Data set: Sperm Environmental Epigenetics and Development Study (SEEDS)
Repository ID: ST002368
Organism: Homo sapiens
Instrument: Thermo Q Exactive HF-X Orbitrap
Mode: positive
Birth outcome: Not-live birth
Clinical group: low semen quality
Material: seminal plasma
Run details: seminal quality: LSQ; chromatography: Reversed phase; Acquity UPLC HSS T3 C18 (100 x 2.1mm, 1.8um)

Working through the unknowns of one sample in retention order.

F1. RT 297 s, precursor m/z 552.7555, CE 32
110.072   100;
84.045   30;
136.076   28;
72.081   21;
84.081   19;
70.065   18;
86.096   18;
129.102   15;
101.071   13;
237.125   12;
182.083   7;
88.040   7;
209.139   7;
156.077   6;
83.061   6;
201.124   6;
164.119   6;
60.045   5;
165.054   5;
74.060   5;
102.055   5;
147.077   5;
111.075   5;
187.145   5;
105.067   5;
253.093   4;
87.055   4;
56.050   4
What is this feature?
Fragments with one fitting formula: 164.119 C9H14N3+, 156.077 C6H10N3O2+, 136.076 C8H10NO+, 110.072 C5H8N3+, 101.071 C4H9N2O+, 88.040 C3H6NO2+, 86.096 C5H12N+, 84.081 C5H10N+, 84.045 C4H6NO+, 83.061 C4H7N2+, 74.060 C3H8NO+, 72.081 C4H10N+, 70.065 C4H8N+, 60.045 C2H6NO+. Possible markers: 136.076 (tyrosine immonium), 110.072 (histidine immonium), 86.096 (leucine or isoleucine immonium). No formula scored well. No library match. The spectrum may be mixed.

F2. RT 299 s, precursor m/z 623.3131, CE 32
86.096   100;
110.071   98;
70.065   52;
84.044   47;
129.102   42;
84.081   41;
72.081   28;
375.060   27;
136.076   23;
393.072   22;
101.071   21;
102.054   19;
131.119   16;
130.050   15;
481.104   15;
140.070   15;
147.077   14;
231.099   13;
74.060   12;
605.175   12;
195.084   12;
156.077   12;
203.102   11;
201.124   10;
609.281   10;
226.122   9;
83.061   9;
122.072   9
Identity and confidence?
Fragments with one fitting formula: 156.077 C6H10N3O2+, 140.070 C7H10NO2+, 136.076 C8H10NO+, 131.119 C6H15N2O+, 130.050 C5H8NO3+, 129.102 C6H13N2O+, 122.072 C6H8N3+, 110.071 C5H8N3+, 102.054 C4H8NO2+, 101.071 C4H9N2O+, 86.096 C5H12N+, 84.081 C5H10N+, 84.044 C4H6NO+, 83.061 C4H7N2+, 74.060 C3H8NO+, 72.081 C4H10N+, 70.065 C4H8N+. Possible markers: 136.076 (tyrosine immonium), 110.071 (histidine immonium), 86.096 (leucine or isoleucine immonium). No formula scored well. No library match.

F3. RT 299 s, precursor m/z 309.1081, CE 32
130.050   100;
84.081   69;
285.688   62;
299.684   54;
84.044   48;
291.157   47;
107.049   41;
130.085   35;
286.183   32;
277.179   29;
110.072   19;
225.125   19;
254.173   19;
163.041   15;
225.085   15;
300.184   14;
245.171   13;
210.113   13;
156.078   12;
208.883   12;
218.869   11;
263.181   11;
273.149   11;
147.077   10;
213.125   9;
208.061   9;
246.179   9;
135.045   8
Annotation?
Best ion formula, uncertain: C14H17N2O6+. The spectrum may be mixed.
